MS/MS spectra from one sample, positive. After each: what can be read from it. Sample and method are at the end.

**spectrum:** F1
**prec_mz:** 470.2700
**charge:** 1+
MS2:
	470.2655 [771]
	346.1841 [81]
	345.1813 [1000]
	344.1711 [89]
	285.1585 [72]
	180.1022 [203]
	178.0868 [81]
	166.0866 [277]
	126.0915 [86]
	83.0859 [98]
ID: By mass alone: 126.0915 C7H12NO+, 83.0859 C6H11+. RT = 4.5 min

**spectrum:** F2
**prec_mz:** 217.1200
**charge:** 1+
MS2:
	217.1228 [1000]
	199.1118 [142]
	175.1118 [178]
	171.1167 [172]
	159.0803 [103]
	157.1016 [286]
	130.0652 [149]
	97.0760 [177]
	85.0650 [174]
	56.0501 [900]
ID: Ion formula probably C14H17O2+. RT = 4.5 min

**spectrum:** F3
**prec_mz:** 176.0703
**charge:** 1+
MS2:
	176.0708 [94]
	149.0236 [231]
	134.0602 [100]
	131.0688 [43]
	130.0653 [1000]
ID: [M+H]+ of C10H9NO2; a weak lead is Indole-3-acetic acid, O=C(O)Cc1c[nH]c2ccccc12 or something close to it. Class: Indoles and derivatives. Estimated probability 0.53. RT = 4.5 min.
Structure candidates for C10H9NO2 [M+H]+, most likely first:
Indole-3-acetic acid, O=C(O)Cc1c[nH]c2ccccc12 (30%)
1H-indol-3-ylmethyl formate, O=COCc1c[nH]c2ccccc12 (4%)
not listed (66%)
Annotated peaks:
m/z 130.0653 C9H8N+ (CH2O2 lost)
m/z 134.0602 C8H8NO+ (C2H2O lost)
m/z 176.0708 C10H10NO2+ (precursor)

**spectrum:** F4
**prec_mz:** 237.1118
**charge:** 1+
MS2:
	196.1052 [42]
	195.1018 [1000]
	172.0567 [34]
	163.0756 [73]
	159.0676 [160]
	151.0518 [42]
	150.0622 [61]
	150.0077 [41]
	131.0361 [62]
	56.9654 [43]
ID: Ion C13H17O4+, likely [M+H]+ of C13H16O4; structure open. Estimated probability 0.78. RT = 4.6 min.
Annotated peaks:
m/z 163.0756 C10H11O2+ (C3H6O2 lost)
m/z 195.1018 C11H15O3+ (C2H2O lost)

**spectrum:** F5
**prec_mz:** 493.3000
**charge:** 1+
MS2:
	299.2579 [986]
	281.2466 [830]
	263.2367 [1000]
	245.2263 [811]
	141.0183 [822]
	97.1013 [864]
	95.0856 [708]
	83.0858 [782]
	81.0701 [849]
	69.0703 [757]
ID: Ion C24H45O10+, likely [M+H]+ of C24H44O10; structure open. Estimated probability 0.80. RT = 4.6 min.
Annotated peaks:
m/z 69.0703 C5H9+
m/z 81.0701 C6H9+
m/z 83.0858 C6H11+
m/z 95.0856 C7H11+
m/z 97.1013 C7H13+
m/z 141.0183 C6H5O4+
m/z 245.2263 C18H29+
m/z 263.2367 C18H31O+
m/z 281.2466 C18H33O2+
m/z 299.2579 C18H35O3+

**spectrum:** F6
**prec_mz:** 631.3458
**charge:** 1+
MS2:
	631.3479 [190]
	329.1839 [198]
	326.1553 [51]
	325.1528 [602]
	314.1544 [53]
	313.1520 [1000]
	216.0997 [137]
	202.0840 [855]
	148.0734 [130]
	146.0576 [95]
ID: Ion formula probably C33H52NaO10+. Another ion of the same compound would help confirm this. RT = 4.6 min

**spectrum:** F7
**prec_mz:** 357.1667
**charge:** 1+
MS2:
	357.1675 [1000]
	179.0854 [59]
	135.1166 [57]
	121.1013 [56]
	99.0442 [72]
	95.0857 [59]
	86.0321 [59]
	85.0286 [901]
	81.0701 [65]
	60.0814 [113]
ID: Ion formula probably C19H26NaO5+. Another ion of the same compound would help confirm this. Estimated probability 0.77. RT = 4.7 min.
Annotated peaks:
m/z 81.0701 C6H9+
m/z 85.0286 C4H5O2+
m/z 95.0857 C7H11+
m/z 99.0442 C5H7O2+
m/z 121.1013 C9H13+
m/z 135.1166 C10H15+
m/z 179.0854 C14H11+
m/z 357.1675 C19H26NaO5+ (precursor)

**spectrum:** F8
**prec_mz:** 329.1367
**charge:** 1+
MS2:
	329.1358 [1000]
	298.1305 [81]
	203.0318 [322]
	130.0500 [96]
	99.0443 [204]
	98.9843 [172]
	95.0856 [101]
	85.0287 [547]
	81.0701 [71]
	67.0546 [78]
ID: Ion formula probably C17H22NaO5+. Estimated probability 0.59. RT = 4.7 min.
Annotated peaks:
m/z 67.0546 C5H7+
m/z 81.0701 C6H9+
m/z 85.0287 C4H5O2+
m/z 95.0856 C7H11+
m/z 99.0443 C5H7O2+
m/z 203.0318 C9H8NaO4+
m/z 329.1358 C17H22NaO5+ (precursor)

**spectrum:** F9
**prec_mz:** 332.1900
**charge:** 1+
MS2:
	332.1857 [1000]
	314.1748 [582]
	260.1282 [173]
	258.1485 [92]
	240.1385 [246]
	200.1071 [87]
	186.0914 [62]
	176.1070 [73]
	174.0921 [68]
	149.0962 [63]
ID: Unassigned. RT = 4.8 min

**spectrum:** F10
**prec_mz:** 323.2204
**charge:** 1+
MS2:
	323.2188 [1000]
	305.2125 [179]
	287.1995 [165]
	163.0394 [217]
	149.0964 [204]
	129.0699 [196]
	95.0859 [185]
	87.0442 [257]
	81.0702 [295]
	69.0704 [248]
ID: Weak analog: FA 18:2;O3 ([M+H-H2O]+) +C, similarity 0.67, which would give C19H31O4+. Formula candidates: C19H31O4+ (score 0.78, explains 89%). Assuming C19H31O4+: main product ions: 305.2125 C19H29O3+, 163.0394 C9H7O3+, 149.0964 C10H13O+, 129.0699 C10H9+, 95.0859 C7H11+, 87.0442 C4H7O2+, 81.0702 C6H9+, 69.0704 C5H9+. Neutral losses: 2 H2O to 287.1995. RT = 4.8 min

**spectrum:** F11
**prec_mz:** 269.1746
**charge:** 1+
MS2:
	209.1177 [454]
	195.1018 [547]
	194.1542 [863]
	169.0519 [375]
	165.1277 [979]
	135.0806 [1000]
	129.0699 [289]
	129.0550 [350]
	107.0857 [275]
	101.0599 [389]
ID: By mass alone: 165.1277 C11H17O+, 135.0806 C9H11O+, 129.0550 C6H9O3+, 107.0857 C8H11+, 101.0599 C5H9O2+. RT = 4.9 min

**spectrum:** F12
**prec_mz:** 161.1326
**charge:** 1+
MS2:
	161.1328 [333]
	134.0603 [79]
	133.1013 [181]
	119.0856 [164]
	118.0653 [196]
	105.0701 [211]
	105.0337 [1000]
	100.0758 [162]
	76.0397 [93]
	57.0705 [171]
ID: Ion formula probably C12H17+. Possibly formed in the source. Some main peaks are unassigned, so the spectrum may be mixed. RT = 4.9 min

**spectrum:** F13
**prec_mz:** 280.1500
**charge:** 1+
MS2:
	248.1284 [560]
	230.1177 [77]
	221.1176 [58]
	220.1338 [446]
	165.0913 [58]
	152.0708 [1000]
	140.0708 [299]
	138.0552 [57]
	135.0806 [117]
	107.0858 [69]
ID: By mass alone: 135.0806 C9H11O+, 107.0858 C8H11+. RT = 4.9 min

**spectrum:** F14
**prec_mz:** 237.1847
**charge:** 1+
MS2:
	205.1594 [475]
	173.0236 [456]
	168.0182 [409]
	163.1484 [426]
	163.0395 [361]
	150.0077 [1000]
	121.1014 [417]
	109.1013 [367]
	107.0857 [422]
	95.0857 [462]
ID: Ion C15H25O2+, likely [M+H]+ of C15H24O2; structure open. Estimated probability 0.80. RT = 4.9 min.
Annotated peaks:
m/z 95.0857 C7H11+
m/z 107.0857 C8H11+
m/z 109.1013 C8H13+
m/z 121.1014 C9H13+
m/z 163.1484 C12H19+ (C3H6O2 lost)
m/z 205.1594 C14H21O+ (CH4O lost)

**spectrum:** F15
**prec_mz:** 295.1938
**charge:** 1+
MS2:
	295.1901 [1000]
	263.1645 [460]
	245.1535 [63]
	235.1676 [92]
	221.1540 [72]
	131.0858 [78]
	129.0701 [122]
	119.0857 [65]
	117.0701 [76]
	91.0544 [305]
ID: By mass alone: 131.0858 C10H11+, 119.0857 C9H11+, 117.0701 C9H9+, 91.0544 C7H7+. Possible markers: 91.0544 (benzyl or tropylium). RT = 5.0 min

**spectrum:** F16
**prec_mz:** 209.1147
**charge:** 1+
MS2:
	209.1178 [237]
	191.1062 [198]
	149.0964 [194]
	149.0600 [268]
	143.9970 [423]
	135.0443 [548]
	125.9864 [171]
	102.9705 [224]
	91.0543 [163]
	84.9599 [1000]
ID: Ion C12H17O3+, likely [M+H]+ of C12H16O3; structure open. Estimated probability 0.70. RT = 5.0 min.
Annotated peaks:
m/z 91.0543 C7H7+
m/z 135.0443 C8H7O2+ (C4H10O lost)
m/z 149.0600 C9H9O2+ (C3H8O lost)
m/z 149.0964 C10H13O+ (C2H4O2 lost)
m/z 191.1062 C12H15O2+ (H2O lost)
m/z 209.1178 C12H17O3+ (precursor)

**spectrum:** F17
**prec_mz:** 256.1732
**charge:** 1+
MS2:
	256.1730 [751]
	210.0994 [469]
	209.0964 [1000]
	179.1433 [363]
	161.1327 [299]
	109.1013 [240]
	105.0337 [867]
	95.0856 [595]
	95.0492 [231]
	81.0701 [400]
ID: Ion formula probably C14H26NOS+. Estimated probability 0.81. RT = 5.0 min.
Annotated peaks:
m/z 81.0701 C6H9+
m/z 95.0492 C6H7O+
m/z 95.0856 C7H11+
m/z 105.0337 C7H5O+
m/z 109.1013 C8H13+
m/z 161.1327 C12H17+ (C2H9NOS lost)
m/z 179.1433 C12H19O+ (C2H7NS lost)
m/z 256.1730 C14H26NOS+ (precursor)

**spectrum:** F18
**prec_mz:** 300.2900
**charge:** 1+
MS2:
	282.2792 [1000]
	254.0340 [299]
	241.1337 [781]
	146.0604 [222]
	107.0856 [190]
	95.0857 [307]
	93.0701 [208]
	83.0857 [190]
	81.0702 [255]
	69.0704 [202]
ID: Ion C18H38NO2+, likely [M+H]+ of C18H37NO2; structure open. Estimated probability 0.87. RT = 5.0 min.
Annotated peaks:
m/z 69.0704 C5H9+
m/z 81.0702 C6H9+
m/z 83.0857 C6H11+
m/z 93.0701 C7H9+
m/z 95.0857 C7H11+
m/z 107.0856 C8H11+
m/z 282.2792 C18H36NO+ (H2O lost)

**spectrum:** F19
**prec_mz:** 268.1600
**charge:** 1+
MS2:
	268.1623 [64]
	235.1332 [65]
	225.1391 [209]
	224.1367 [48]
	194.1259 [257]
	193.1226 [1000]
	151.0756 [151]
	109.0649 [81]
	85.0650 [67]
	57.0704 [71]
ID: By mass alone: 57.0704 C4H9+. RT = 5.1 min

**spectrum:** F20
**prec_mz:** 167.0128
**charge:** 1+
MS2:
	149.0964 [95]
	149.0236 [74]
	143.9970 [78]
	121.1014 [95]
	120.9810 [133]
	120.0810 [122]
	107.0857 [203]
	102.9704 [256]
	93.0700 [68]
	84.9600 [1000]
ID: Likely calcium adduct ion: CaC5H7N2O2+. A better scan would help confirm this. Estimated probability 0.87. RT = 5.1 min

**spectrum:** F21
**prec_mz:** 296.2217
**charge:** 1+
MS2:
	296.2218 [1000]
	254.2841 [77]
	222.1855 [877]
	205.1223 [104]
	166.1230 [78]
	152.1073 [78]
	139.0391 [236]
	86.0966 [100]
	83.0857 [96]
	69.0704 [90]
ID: Ion formula probably C17H30NO3+. Estimated probability 0.85. RT = 5.1 min.
Structure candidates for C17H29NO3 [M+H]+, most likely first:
CCOC(=O)C1NC(=O)CC12CCCC(C(C)(C)C)CC2 (20%)
CCOC(=O)C1NC(=O)CC1C1CCC(C(C)(C)C)CC1 (5%)
CCOC(=O)C1NC(=O)CC12CCC(C(C)(C)CC)CC2 (5%)
not listed (70%)
Annotated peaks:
m/z 69.0704 C5H9+
m/z 83.0857 C6H11+
m/z 86.0966 C5H12N+
m/z 139.0391 C7H7O3+
m/z 152.1073 C9H14NO+
m/z 166.1230 C10H16NO+
m/z 222.1855 C14H24NO+ (C3H6O2 lost)
m/z 296.2218 C17H30NO3+ (precursor)

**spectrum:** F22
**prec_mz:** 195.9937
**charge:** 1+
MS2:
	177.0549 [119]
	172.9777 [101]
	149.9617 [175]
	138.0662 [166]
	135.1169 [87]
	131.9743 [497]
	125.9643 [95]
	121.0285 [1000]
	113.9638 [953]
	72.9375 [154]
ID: Reads as inorganic or metal-containing ion. Estimated probability 0.80. RT = 5.3 min

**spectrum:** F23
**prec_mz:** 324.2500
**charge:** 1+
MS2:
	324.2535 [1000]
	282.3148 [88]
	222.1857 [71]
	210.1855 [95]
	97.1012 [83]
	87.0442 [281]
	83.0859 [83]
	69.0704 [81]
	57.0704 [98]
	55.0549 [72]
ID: By mass alone: 97.1012 C7H13+, 87.0442 C4H7O2+, 83.0859 C6H11+, 69.0704 C5H9+, 57.0704 C4H9+, 55.0549 C4H7+. RT = 5.3 min

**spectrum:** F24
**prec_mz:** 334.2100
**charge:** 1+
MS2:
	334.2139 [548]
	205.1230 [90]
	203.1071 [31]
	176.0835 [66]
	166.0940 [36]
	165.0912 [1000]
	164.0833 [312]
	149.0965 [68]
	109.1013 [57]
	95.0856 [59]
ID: By mass alone: 149.0965 C10H13O+, 109.1013 C8H13+, 95.0856 C7H11+. RT = 5.3 min

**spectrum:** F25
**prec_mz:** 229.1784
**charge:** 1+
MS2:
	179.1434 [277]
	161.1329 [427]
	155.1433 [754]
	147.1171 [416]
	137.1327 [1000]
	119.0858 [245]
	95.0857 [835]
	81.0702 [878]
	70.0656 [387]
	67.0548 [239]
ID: By mass alone: 155.1433 C10H19O+, 137.1327 C10H17+, 95.0857 C7H11+, 81.0702 C6H9+, 67.0548 C5H7+. RT = 5.3 min

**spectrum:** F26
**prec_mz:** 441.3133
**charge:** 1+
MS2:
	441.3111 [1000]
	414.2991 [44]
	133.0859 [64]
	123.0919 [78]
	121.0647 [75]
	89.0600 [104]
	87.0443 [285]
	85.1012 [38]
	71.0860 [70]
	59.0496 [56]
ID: By mass alone: 123.0919 C7H11N2+, 89.0600 C4H9O2+, 87.0443 C4H7O2+, 85.1012 C6H13+, 71.0860 C5H11+, 59.0496 C3H7O+. Possible markers: 89.0600 (polyethylene glycol unit). RT = 5.4 min

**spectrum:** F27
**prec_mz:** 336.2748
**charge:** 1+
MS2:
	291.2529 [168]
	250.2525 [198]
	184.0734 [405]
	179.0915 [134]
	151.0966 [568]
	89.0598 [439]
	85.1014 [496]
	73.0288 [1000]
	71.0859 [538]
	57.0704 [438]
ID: Formula candidates: C17H38NO5+ (score 0.87, explains 95%). Assuming C17H38NO5+: peaks explained: 291.2529 C16H35O4+, 179.0915 C7H15O5+, 151.0966 C6H15O4+, 85.1014 C6H13+, 73.0288 C3H5O2+, 71.0859 C5H11+, 57.0704 C4H9+. Neutral losses: CH3NO to 291.2529. RT = 5.4 min

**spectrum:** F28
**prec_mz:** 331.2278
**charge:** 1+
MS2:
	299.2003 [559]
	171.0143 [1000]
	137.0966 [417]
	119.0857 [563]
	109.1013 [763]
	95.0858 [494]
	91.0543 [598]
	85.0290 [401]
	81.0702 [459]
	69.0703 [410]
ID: Ion formula probably C21H31O3+. Estimated probability 0.70. RT = 5.4 min.
Annotated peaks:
m/z 69.0703 C5H9+
m/z 81.0702 C6H9+
m/z 85.0290 C4H5O2+
m/z 91.0543 C7H7+
m/z 95.0858 C7H11+
m/z 109.1013 C8H13+
m/z 119.0857 C9H11+
m/z 137.0966 C9H13O+
m/z 299.2003 C20H27O2+ (CH4O lost)

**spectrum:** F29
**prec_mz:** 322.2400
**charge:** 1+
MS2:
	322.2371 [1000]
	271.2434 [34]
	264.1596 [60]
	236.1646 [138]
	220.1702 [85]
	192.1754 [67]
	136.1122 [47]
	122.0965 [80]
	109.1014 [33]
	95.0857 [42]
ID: By mass alone: 122.0965 C8H12N+, 109.1014 C8H13+, 95.0857 C7H11+. RT = 5.5 min

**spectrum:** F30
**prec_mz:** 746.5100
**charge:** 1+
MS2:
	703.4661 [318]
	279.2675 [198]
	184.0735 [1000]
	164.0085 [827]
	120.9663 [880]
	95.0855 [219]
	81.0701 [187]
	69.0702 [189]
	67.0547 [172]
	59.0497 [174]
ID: Ion formula probably C41H74NNaO7P+. Class: Glycerophospholipids. Estimated probability 0.72. RT = 5.6 min.
Annotated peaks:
m/z 59.0497 C3H7O+
m/z 67.0547 C5H7+
m/z 69.0702 C5H9+
m/z 81.0701 C6H9+
m/z 95.0855 C7H11+
m/z 164.0085 C2H8NNaO4P+
m/z 703.4661 C39H69NaO7P+ (C2H5N lost)

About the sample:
Organism: Homo sapiens
MS platform: Q Exactive
Run details: extract: methanol; material: urine; method: C18 positive ESI, Q Exactive; clinical group: healthy
Data set: Amerindians UrbanizationGradient
